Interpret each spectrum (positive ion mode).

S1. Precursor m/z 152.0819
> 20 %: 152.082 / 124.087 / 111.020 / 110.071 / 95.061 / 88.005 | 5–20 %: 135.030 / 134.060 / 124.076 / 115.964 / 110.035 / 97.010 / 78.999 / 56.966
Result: Ion formula probably C7H10N3O+. Retention time: 2537 s.

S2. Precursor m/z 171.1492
> 20 %: 171.149 [C9H19N2O+ (precursor)] / 89.071 [C3H9N2O+ loss of C6H10] / 88.953 / 83.086 [C6H11+ loss of C3H8N2O] / 72.045 [C3H6NO+ loss of C6H13N] | 5–20 %: 55.055 [C4H7+ loss of C5H12N2O] | ≤ 5 %: 130.050 / 129.979 / 128.023 / 119.018 / 106.963 / 70.945 / 69.070 [C5H9+ loss of C4H10N2O] / 56.965
Result: Tentatively 3-Cyclohexyl-1,1-dimethylurea, CN(C)C(=O)NC1CCCCC1 (C9H18N2O, [M+H]+). (p = 0.56). Retention time: 2543 s.
Structure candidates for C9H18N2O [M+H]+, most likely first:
0.56 3-Cyclohexyl-1,1-dimethylurea, CN(C)C(=O)NC1CCCCC1
0.44 not listed

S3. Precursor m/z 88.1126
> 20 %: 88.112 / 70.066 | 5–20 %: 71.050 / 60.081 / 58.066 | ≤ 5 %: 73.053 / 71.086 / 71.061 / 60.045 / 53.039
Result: C5H14N+; most likely C5H13N as [M+H]+. No structure assigned. Retention time: 2528 s.

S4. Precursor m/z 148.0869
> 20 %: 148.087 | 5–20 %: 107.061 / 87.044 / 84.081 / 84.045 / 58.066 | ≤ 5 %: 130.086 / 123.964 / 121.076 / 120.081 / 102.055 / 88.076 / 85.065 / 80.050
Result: Losses from the precursor: HCN to 121.076. Low-mass fragments fit 121.076 C7H9N2+, 120.081 C8H10N+, 85.065 C5H9O+, 84.081 C5H10N+, 80.050 C5H6N+. Often a marker: 120.081 (phenylalanine immonium), 84.081 (lysine or pipecolate immonium); isomers are possible. Retention time: 2556 s.

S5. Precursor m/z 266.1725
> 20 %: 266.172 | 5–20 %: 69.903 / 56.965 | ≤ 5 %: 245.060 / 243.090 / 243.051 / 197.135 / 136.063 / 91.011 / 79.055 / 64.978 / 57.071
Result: Ion formula C13H25NNaO3+; adduct and structure open. This ion alone may not settle the call. Retention time: 2543 s.

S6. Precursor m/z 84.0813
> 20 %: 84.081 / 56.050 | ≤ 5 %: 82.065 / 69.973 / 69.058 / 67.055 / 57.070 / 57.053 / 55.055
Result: Losses from the precursor: C2H4 to 56.050. Low-mass fragments fit 67.055 C5H7+. Retention time: 2528 s.

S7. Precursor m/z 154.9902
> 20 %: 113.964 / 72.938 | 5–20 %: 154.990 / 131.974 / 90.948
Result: Likely inorganic or metal-containing ion. (p = 0.80). Retention time: 2556 s.

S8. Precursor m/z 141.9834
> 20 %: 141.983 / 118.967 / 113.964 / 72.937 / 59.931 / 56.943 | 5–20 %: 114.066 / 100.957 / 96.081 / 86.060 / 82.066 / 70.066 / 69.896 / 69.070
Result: Not annotated. Retention time: 2553 s.

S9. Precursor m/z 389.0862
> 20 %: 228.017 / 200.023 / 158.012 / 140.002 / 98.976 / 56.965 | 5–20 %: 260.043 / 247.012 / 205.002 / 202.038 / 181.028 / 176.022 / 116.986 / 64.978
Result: Reads as calcium adduct ion (CaC13H21N2O9+). (p = 0.54). Retention time: 2543 s.

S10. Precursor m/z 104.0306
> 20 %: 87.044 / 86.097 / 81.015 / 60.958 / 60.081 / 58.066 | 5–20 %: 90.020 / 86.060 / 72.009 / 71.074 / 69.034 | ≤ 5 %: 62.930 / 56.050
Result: Unknown. Retention time: 2541 s.

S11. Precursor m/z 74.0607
> 20 %: 74.061 [C3H8NO+ (precursor)] / 57.034 [C3H5O+ loss of NH3] / 56.050 [C3H6N+ loss of H2O] | 5–20 %: 57.045 | ≤ 5 %: 70.066 / 57.071
Result: Ion formula probably C3H8NO+. (p = 0.89). Retention time: 2527 s.
Structure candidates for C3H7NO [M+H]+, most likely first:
0.15 2-aminoprop-2-en-1-ol, C=C(N)CO
0.11 N-Methylacetamide, CNC(C)=O
0.09 Propanamide, CCC(N)=O
0.08 3-aminoprop-2-en-1-ol, NC=CCO
0.07 Aminoacetone, CC(=O)CN
0.50 not listed

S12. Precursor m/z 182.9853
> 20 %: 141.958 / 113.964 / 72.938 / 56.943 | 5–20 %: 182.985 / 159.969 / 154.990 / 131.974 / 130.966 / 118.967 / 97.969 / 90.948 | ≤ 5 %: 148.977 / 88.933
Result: Likely inorganic or metal-containing ion. (p = 0.80). Retention time: 2550 s.

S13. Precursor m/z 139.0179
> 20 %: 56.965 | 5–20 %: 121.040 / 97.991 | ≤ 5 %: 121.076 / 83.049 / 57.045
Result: Reads as calcium adduct ion (CaC4H7N2O+). A better scan would help confirm this. (p = 0.90). Retention time: 2546 s.

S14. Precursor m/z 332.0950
> 20 %: 332.094 [C11H19NNaO9+ (precursor)] / 314.084 [C11H17NNaO8+ loss of H2O] | 5–20 %: 296.073 / 272.073 [C9H15NNaO7+ loss of C2H4O2] | ≤ 5 %: 254.064 / 236.053 / 234.075 / 228.084 / 226.068 [C8H13NNaO5+ loss of C3H6O4] / 211.057 [C8H12NaO5+ loss of C3H7NO4] / 176.032 / 136.062 / 91.054 [C7H7+] / 58.066
Result: [M+Na]+ of C11H19NO9; a weak lead is CC(=O)NC1CC(O)(C(=O)O)OC(C(O)C(O)CO)C1O or something close to it. Class: Organooxygen compounds. (p = 0.52). Retention time: 2526 s.
Structure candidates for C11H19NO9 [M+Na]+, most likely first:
0.30 N-acetylneuraminate, CC(=O)NC1C(O)CC(O)(C(=O)O)OC1C(O)C(O)CO
0.03 CC(=O)NC1CC(O)(C(=O)O)OC(C(O)C(O)CO)C1O
0.67 not listed

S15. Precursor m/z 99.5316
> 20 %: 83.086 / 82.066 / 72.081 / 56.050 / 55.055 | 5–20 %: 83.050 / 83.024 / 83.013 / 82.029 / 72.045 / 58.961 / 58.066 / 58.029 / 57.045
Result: No annotation. Retention time: 2548 s.

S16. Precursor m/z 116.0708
> 20 %: 74.097 / 70.066 [C4H8N+ loss of CH2O2] | 5–20 %: 116.071 [C5H10NO2+ (precursor)] / 74.938 | ≤ 5 %: 98.072 / 98.060 / 92.948 / 88.076 / 58.066
Result: [M+H]+ of C5H9NO2; probably Proline, O=C(O)C1CCCN1 or a near isomer. Class: Carboxylic acids and derivatives. (p = 0.81). Retention time: 2551 s.
Structure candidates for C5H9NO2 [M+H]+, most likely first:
0.40 Proline, O=C(O)C1CCCN1
0.03 2-(prop-1-enylamino)acetic acid, CC=CNCC(=O)O
0.57 not listed

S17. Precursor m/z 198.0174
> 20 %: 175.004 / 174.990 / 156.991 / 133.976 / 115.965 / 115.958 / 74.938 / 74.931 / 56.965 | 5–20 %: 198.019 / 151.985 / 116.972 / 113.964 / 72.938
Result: Likely inorganic or metal-containing ion. (p = 0.80). Retention time: 2534 s.

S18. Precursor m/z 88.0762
> 20 %: 88.076 [C4H10NO+ (precursor)] / 70.066 [C4H8N+ loss of H2O] | 5–20 %: 58.066 [C3H8N+ loss of CH2O] | ≤ 5 %: 71.086 / 71.061 / 71.050 [C4H7O+ loss of NH3] / 71.013 / 60.081 [C3H10N+ loss of CO] / 60.045 [C2H6NO+ loss of C2H4] / 53.039 [C4H5+ loss of H2O + NH3]
Result: C4H10NO+; most likely C4H9NO as [M+H]+. No structure assigned. (p = 0.82). Retention time: 2529 s.
Structure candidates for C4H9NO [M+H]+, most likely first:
0.07 2-methylazetidin-2-ol, CC1(O)CCN1
0.05 3-aminobut-3-en-2-ol, C=C(N)C(C)O
0.03 1-imino-2-methylpropan-2-ol, CC(C)(O)C=N
0.85 not listed

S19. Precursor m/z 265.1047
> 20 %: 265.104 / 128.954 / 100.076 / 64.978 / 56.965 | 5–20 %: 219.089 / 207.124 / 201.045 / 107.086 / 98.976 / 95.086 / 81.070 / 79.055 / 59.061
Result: Low-mass fragments fit 107.086 C8H11+, 100.076 C5H10NO+, 95.086 C7H11+, 81.070 C6H9+, 79.055 C6H7+. Retention time: 2530 s.

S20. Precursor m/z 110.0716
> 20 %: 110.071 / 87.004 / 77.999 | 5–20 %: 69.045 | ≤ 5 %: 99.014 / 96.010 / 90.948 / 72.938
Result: C5H8N3+; most likely C5H7N3 as [M+H]+. No structure assigned. Much of the strong signal is not assigned to this ion. Retention time: 2554 s.

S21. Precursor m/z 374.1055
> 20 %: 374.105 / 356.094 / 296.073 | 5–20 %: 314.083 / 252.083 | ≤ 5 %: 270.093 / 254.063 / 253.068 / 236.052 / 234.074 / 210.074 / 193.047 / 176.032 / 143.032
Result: C13H21NNaO10+; most likely C13H21NO10 as [M+Na]+. No structure assigned. Retention time: 2552 s.

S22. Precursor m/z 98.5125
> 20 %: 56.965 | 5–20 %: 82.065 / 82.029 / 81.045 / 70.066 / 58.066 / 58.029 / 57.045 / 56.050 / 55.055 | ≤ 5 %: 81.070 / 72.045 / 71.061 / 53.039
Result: No annotation. Retention time: 2525 s.

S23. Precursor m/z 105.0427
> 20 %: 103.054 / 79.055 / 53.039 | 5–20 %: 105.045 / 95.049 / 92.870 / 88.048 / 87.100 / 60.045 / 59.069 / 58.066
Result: Not annotated. Retention time: 2536 s.

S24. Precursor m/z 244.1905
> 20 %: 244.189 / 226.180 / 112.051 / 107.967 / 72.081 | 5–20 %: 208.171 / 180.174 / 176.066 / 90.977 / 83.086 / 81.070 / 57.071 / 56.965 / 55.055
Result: Ion formula C13H26NO3+; adduct and structure open. Retention time: 2532 s.

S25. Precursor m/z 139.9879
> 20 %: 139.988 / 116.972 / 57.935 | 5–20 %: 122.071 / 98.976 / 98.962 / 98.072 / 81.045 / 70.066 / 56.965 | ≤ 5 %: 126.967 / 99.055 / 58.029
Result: Unassigned. Retention time: 2527 s.

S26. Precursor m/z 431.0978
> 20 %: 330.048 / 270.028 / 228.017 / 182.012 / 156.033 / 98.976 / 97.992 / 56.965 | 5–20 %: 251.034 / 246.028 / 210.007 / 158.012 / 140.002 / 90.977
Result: Reads as calcium adduct ion (CaC15H23N2O10+). (p = 0.52). Retention time: 2534 s.

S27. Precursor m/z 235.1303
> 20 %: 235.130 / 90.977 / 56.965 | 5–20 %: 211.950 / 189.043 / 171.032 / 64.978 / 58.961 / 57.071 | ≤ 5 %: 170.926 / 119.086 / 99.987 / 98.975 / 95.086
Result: Low-mass fragments fit 95.086 C7H11+. Retention time: 2542 s.

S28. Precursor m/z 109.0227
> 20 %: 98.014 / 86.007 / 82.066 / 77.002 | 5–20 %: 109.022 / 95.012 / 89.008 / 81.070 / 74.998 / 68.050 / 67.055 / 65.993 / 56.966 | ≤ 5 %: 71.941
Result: No annotation. Retention time: 2532 s.

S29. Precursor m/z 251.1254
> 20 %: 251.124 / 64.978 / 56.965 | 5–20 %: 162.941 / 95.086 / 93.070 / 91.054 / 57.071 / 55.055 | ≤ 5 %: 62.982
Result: Low-mass fragments fit 95.086 C7H11+, 93.070 C7H9+. Retention time: 2537 s.

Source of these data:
Acquired on: Q Exactive Plus
Study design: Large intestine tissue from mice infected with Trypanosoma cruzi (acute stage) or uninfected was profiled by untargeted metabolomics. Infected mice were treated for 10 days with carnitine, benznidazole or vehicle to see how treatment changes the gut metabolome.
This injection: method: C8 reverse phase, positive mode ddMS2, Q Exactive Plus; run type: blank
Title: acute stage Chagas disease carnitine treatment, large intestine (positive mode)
